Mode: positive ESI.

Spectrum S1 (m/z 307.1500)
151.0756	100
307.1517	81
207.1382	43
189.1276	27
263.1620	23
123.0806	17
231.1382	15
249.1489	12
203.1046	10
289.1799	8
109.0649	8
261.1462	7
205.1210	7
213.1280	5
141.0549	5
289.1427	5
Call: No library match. No formula scored well. Low-mass fragments fit 123.0806 C8H11O+, 109.0649 C7H9O+. Observed at 7.1 min.

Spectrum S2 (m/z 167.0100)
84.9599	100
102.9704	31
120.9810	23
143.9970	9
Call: Reads as calcium adduct ion (CaC3H8N2O2Na+). Observed at 7.1 min.

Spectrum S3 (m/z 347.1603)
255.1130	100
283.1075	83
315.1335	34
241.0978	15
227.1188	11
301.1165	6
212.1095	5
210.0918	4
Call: Ion C18H23N2O5+, likely [M+H]+ of C18H22N2O5; structure open. Observed at 7.2 min.
Assigned peaks: m/z 315.1335 C17H19N2O4+ loss of CH4O; m/z 283.1075 C16H15N2O3+ loss of C2H8O2; m/z 255.1130 C15H15N2O2+ loss of C3H8O3; m/z 241.0978 C14H13N2O2+; m/z 227.1188 C14H15N2O+; m/z 210.0918 C14H12NO+

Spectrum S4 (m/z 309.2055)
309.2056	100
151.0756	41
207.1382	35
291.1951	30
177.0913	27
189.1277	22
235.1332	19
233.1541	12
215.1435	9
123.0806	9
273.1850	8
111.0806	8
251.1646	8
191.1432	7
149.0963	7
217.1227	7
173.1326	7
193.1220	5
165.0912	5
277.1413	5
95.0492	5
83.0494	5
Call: Ion formula probably C18H29O4+. A better scan would help confirm this. Observed at 7.2 min.
Assigned peaks: m/z 309.2056 C18H29O4+ (precursor); m/z 291.1951 C18H27O3+ loss of H2O; m/z 273.1850 C18H25O2+ loss of 2 H2O; m/z 251.1646 C15H23O3+ loss of C3H6O; m/z 235.1332 C14H19O3+ loss of C4H10O; m/z 233.1541 C15H21O2+ loss of C3H8O2; m/z 215.1435 C15H19O+ loss of C3H10O3; m/z 207.1382 C13H19O2+; m/z 193.1220 C12H17O2+; m/z 191.1432 C13H19O+; m/z 189.1277 C13H17O+; m/z 177.0913 C11H13O2+; m/z 173.1326 C13H17+; m/z 165.0912 C10H13O2+; m/z 151.0756 C9H11O2+; m/z 149.0963 C10H13O+; m/z 123.0806 C8H11O+; m/z 111.0806 C7H11O+; m/z 95.0492 C6H7O+; m/z 83.0494 C5H7O+

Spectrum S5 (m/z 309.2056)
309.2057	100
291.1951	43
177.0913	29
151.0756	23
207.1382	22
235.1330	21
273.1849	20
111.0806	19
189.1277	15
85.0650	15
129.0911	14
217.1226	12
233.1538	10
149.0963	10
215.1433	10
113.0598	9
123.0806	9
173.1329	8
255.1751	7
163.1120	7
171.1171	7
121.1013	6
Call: Ion formula probably C18H29O4+. A better scan would help confirm this. Observed at 7.3 min.
Assigned peaks: m/z 309.2057 C18H29O4+ (precursor); m/z 291.1951 C18H27O3+ loss of H2O; m/z 273.1849 C18H25O2+ loss of 2 H2O; m/z 255.1751 C18H23O+ loss of 3 H2O; m/z 235.1330 C14H19O3+ loss of C4H10O; m/z 233.1538 C15H21O2+ loss of C3H8O2; m/z 215.1433 C15H19O+ loss of C3H10O3; m/z 207.1382 C13H19O2+; m/z 189.1277 C13H17O+; m/z 177.0913 C11H13O2+; m/z 173.1329 C13H17+; m/z 163.1120 C11H15O+; m/z 151.0756 C9H11O2+; m/z 149.0963 C10H13O+; m/z 129.0911 C7H13O2+; m/z 123.0806 C8H11O+; m/z 121.1013 C9H13+; m/z 113.0598 C6H9O2+; m/z 111.0806 C7H11O+; m/z 85.0650 C5H9O+

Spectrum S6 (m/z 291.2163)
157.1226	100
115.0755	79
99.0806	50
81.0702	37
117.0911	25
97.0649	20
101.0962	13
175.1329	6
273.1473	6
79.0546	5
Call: Ion C15H31O5+, likely [M+H]+ of C15H30O5; structure open. Observed at 7.4 min.
Assigned peaks: m/z 175.1329 C9H19O3+; m/z 157.1226 C9H17O2+; m/z 117.0911 C6H13O2+; m/z 115.0755 C6H11O2+; m/z 101.0962 C6H13O+; m/z 99.0806 C6H11O+; m/z 97.0649 C6H9O+; m/z 81.0702 C6H9+; m/z 79.0546 C6H7+

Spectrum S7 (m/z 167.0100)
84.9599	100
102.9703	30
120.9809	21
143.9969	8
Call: Reads as calcium adduct ion (CaC3H8N2O2Na+). Observed at 7.5 min.

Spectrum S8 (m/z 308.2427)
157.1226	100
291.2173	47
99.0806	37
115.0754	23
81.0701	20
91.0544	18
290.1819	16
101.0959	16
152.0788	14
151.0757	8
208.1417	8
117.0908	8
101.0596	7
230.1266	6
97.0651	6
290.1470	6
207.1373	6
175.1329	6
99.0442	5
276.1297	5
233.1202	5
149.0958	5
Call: Ion C15H34NO5+, likely [M+NH4]+ of C15H30O5; structure open. Observed at 7.5 min.
Assigned peaks: m/z 291.2173 C15H31O5+ loss of NH3; m/z 175.1329 C9H19O3+; m/z 157.1226 C9H17O2+; m/z 151.0757 C9H11O2+; m/z 149.0958 C10H13O+; m/z 117.0908 C6H13O2+; m/z 115.0754 C6H11O2+; m/z 101.0959 C6H13O+; m/z 101.0596 C5H9O2+; m/z 99.0806 C6H11O+; m/z 99.0442 C5H7O2+; m/z 97.0651 C6H9O+; m/z 91.0544 C7H7+; m/z 81.0701 C6H9+

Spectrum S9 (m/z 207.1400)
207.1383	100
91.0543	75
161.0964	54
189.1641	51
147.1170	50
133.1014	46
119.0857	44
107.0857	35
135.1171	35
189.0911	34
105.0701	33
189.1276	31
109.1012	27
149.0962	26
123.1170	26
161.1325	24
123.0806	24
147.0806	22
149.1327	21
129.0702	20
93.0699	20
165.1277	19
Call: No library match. No formula scored well. Low-mass fragments fit 165.1277 C11H17O+, 161.1325 C12H17+, 149.1327 C11H17+, 149.0962 C10H13O+, 147.1170 C11H15+, 135.1171 C10H15+, 133.1014 C10H13+, 123.1170 C9H15+, 123.0806 C8H11O+, 119.0857 C9H11+, 107.0857 C8H11+, 105.0701 C8H9+, 93.0699 C7H9+, 91.0543 C7H7+. Possible markers: 91.0543 (benzyl or tropylium). Observed at 7.5 min.

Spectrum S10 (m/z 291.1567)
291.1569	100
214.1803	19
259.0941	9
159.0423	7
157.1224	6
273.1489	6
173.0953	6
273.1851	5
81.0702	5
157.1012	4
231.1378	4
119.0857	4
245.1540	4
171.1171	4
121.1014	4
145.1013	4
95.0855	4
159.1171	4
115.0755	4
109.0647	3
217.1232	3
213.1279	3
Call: Ion formula probably C15H24NaO4+. Observed at 7.6 min.
Assigned peaks: m/z 291.1569 C15H24NaO4+ (precursor); m/z 231.1378 C15H19O2+ loss of H5NaO2; m/z 217.1232 C14H17O2+ loss of CH7NaO2; m/z 213.1279 C15H17O+ loss of H7NaO3; m/z 171.1171 C13H15+; m/z 159.1171 C12H15+; m/z 159.0423 C8H8NaO2+; m/z 157.1224 C9H17O2+; m/z 157.1012 C12H13+; m/z 145.1013 C11H13+; m/z 121.1014 C9H13+; m/z 119.0857 C9H11+; m/z 115.0755 C6H11O2+; m/z 109.0647 C7H9O+; m/z 95.0855 C7H11+; m/z 81.0702 C6H9+

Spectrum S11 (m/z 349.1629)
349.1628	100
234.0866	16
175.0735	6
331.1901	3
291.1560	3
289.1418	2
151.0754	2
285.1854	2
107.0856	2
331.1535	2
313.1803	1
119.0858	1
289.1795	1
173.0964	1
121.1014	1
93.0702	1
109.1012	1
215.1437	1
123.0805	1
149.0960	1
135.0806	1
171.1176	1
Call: Ion formula probably C17H26NaO6+. A better scan would help confirm this. Observed at 7.8 min.
Assigned peaks: m/z 349.1628 C17H26NaO6+ (precursor); m/z 291.1560 C15H24NaO4+ loss of C2H2O2; m/z 289.1418 C15H22NaO4+ loss of C2H4O2; m/z 234.0866 C11H15NaO4+•; m/z 215.1437 C15H19O+; m/z 175.0735 C9H12NaO2+; m/z 173.0964 C12H13O+; m/z 171.1176 C13H15+; m/z 151.0754 C9H11O2+; m/z 149.0960 C10H13O+; m/z 135.0806 C9H11O+; m/z 123.0805 C8H11O+; m/z 121.1014 C9H13+; m/z 119.0858 C9H11+; m/z 109.1012 C8H13+; m/z 107.0856 C8H11+; m/z 93.0702 C7H9+

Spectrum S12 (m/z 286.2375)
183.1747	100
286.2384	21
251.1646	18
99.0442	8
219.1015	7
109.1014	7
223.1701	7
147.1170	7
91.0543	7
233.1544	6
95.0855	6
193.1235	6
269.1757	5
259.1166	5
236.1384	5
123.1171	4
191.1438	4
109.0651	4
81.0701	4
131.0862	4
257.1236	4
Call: Ion formula probably C16H32NO3+. Observed at 7.8 min.
Assigned peaks: m/z 286.2384 C16H32NO3+ (precursor); m/z 223.1701 C14H23O2+ loss of C2H9NO; m/z 191.1438 C13H19O+ loss of C3H13NO2; m/z 183.1747 C12H23O+; m/z 147.1170 C11H15+; m/z 131.0862 C10H11+; m/z 123.1171 C9H15+; m/z 109.1014 C8H13+; m/z 109.0651 C7H9O+; m/z 99.0442 C5H7O2+; m/z 95.0855 C7H11+; m/z 91.0543 C7H7+; m/z 81.0701 C6H9+

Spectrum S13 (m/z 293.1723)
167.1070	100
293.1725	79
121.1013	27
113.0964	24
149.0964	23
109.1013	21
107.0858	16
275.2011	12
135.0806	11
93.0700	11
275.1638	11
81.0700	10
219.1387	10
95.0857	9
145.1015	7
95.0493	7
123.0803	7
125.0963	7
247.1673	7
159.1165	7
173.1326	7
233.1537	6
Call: Ion C15H26NaO4+, likely [M+Na]+ of C15H26O4; structure open. Observed at 7.8 min.
Assigned peaks: m/z 293.1725 C15H26NaO4+ (precursor); m/z 247.1673 C14H24NaO2+ loss of CH2O2; m/z 233.1537 C15H21O2+ loss of H5NaO2; m/z 219.1387 C14H19O2+ loss of CH7NaO2; m/z 173.1326 C13H17+; m/z 167.1070 C10H15O2+; m/z 159.1165 C12H15+; m/z 149.0964 C10H13O+; m/z 145.1015 C11H13+; m/z 135.0806 C9H11O+; m/z 125.0963 C8H13O+; m/z 123.0803 C8H11O+; m/z 121.1013 C9H13+; m/z 113.0964 C7H13O+; m/z 109.1013 C8H13+; m/z 107.0858 C8H11+; m/z 95.0857 C7H11+; m/z 95.0493 C6H7O+; m/z 93.0700 C7H9+; m/z 81.0700 C6H9+

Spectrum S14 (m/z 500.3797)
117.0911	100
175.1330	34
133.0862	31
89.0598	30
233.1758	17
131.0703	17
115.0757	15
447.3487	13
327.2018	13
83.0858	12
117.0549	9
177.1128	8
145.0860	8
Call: [M+NH4]+ of C24H50O9; probably PPG (8), CC(O)COC(C)COC(C)COC(C)COC(C)COC(C)COC(C)COC(C)CO or a near isomer. Class: Organooxygen compounds. Observed at 7.8 min.
Assigned peaks: m/z 327.2018 C14H31O8+; m/z 233.1758 C12H25O4+; m/z 177.1128 C8H17O4+; m/z 175.1330 C9H19O3+; m/z 145.0860 C7H13O3+; m/z 133.0862 C6H13O3+; m/z 131.0703 C6H11O3+; m/z 117.0911 C6H13O2+; m/z 117.0549 C5H9O3+; m/z 115.0757 C6H11O2+; m/z 89.0598 C4H9O2+; m/z 83.0858 C6H11+
Ranked candidates for C24H50O9 [M+NH4]+: PPG (8), CC(O)COC(C)COC(C)COC(C)COC(C)COC(C)COC(C)COC(C)CO: 0.45; CC(O)COC(C)COC(C)COC(C)COCC(C)OCC(C)OCC(C)OCC(C)O: 0.11; OCCCOCCCOCCCOCCCOCCCOCCCOCCCOCCCO: 0.07; not listed: 0.37

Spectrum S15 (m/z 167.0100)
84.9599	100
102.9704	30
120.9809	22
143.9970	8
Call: Reads as calcium adduct ion (CaC3H8N2O2Na+). Observed at 7.9 min.

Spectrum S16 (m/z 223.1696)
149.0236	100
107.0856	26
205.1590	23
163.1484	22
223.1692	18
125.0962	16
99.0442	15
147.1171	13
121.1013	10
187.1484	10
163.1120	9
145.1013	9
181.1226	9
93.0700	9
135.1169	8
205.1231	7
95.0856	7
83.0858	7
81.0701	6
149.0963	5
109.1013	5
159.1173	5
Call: The ion is C14H23O2+. Observed at 7.9 min.
Assigned peaks: m/z 223.1692 C14H23O2+ (precursor); m/z 205.1590 C14H21O+ loss of H2O; m/z 187.1484 C14H19+ loss of 2 H2O; m/z 181.1226 C11H17O2+ loss of C3H6; m/z 163.1484 C12H19+ loss of C2H4O2; m/z 163.1120 C11H15O+ loss of C3H8O; m/z 159.1173 C12H15+ loss of C2H8O2; m/z 149.0963 C10H13O+ loss of C4H10O; m/z 147.1171 C11H15+ loss of C3H8O2; m/z 145.1013 C11H13+ loss of C3H10O2; m/z 135.1169 C10H15+ loss of C4H8O2; m/z 125.0962 C8H13O+ loss of C6H10O; m/z 121.1013 C9H13+; m/z 109.1013 C8H13+; m/z 107.0856 C8H11+; m/z 99.0442 C5H7O2+; m/z 95.0856 C7H11+; m/z 93.0700 C7H9+; m/z 83.0858 C6H11+; m/z 81.0701 C6H9+

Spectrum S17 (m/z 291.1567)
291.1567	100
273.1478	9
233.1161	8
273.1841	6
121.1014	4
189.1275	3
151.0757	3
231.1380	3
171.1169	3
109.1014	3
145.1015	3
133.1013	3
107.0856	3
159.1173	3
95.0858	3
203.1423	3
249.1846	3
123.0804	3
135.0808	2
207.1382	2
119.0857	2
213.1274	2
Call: The ion is C15H24NaO4+. Observed at 8.0 min.
Assigned peaks: m/z 291.1567 C15H24NaO4+ (precursor); m/z 233.1161 C12H18NaO3+ loss of C3H6O; m/z 231.1380 C15H19O2+ loss of H5NaO2; m/z 213.1274 C15H17O+ loss of H7NaO3; m/z 207.1382 C13H19O2+ loss of C2H5NaO2; m/z 189.1275 C13H17O+; m/z 171.1169 C13H15+; m/z 159.1173 C12H15+; m/z 151.0757 C9H11O2+; m/z 145.1015 C11H13+; m/z 135.0808 C9H11O+; m/z 133.1013 C10H13+; m/z 123.0804 C8H11O+; m/z 121.1014 C9H13+; m/z 119.0857 C9H11+; m/z 109.1014 C8H13+; m/z 107.0856 C8H11+; m/z 95.0858 C7H11+

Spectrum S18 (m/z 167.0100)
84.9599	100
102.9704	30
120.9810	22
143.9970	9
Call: Reads as calcium adduct ion (CaC3H8N2O2Na+). Observed at 8.0 min.

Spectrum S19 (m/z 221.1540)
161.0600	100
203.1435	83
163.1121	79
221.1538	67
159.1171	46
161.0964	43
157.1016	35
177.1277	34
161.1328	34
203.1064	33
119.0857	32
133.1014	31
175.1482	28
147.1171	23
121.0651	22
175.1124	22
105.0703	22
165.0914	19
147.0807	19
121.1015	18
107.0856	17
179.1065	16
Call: The ion is C14H21O2+. Observed at 8.0 min.
Assigned peaks: m/z 221.1538 C14H21O2+ (precursor); m/z 203.1435 C14H19O+ loss of H2O; m/z 179.1065 C11H15O2+ loss of C3H6; m/z 177.1277 C12H17O+ loss of C2H4O; m/z 175.1482 C13H19+ loss of CH2O2; m/z 175.1124 C12H15O+ loss of C2H6O; m/z 165.0914 C10H13O2+ loss of C4H8; m/z 163.1121 C11H15O+ loss of C3H6O; m/z 161.1328 C12H17+ loss of C2H4O2; m/z 161.0964 C11H13O+ loss of C3H8O; m/z 159.1171 C12H15+ loss of C2H6O2; m/z 157.1016 C12H13+ loss of C2H8O2; m/z 147.1171 C11H15+ loss of C3H6O2; m/z 147.0807 C10H11O+ loss of C4H10O; m/z 133.1014 C10H13+ loss of C4H8O2; m/z 121.1015 C9H13+; m/z 121.0651 C8H9O+; m/z 119.0857 C9H11+; m/z 107.0856 C8H11+; m/z 105.0703 C8H9+

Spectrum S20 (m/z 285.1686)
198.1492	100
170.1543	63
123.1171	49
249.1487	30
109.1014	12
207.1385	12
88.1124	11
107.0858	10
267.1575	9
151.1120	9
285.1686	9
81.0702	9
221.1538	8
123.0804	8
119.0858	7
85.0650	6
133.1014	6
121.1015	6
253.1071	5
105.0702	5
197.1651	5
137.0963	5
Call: Ion formula probably C15H25O5+. Another ion of the same compound would help confirm this. Some main peaks are unassigned, so the spectrum may be mixed. Observed at 8.1 min.

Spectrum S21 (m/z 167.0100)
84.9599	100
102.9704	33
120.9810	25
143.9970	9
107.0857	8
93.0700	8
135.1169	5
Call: Reads as calcium adduct ion (CaC3H8N2O2Na+). Observed at 8.2 min.

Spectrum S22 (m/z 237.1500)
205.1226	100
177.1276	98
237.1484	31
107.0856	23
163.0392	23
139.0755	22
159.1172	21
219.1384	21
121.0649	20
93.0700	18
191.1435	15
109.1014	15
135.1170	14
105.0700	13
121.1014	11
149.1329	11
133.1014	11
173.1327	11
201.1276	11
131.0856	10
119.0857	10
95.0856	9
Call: Ion C14H21O3+, likely [M+H]+ of C14H20O3; structure open. Observed at 8.2 min.
Assigned peaks: m/z 237.1484 C14H21O3+ (precursor); m/z 219.1384 C14H19O2+ loss of H2O; m/z 205.1226 C13H17O2+ loss of CH4O; m/z 201.1276 C14H17O+ loss of 2 H2O; m/z 191.1435 C13H19O+ loss of CH2O2; m/z 177.1276 C12H17O+ loss of C2H4O2; m/z 173.1327 C13H17+ loss of CH2O2 + H2O; m/z 159.1172 C12H15+ loss of C2H6O3; m/z 149.1329 C11H17+ loss of C3H4O3; m/z 139.0755 C8H11O2+ loss of C6H10O; m/z 135.1170 C10H15+; m/z 133.1014 C10H13+; m/z 131.0856 C10H11+; m/z 121.1014 C9H13+; m/z 121.0649 C8H9O+; m/z 119.0857 C9H11+; m/z 109.1014 C8H13+; m/z 107.0856 C8H11+; m/z 105.0700 C8H9+; m/z 95.0856 C7H11+; m/z 93.0700 C7H9+

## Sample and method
Species: Pseudo-nitzschia delicatissima
Mass spectrometer: Q-Exactive
Sample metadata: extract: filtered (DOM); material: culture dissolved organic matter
Dataset: Pseudonitzschia Metabolomes
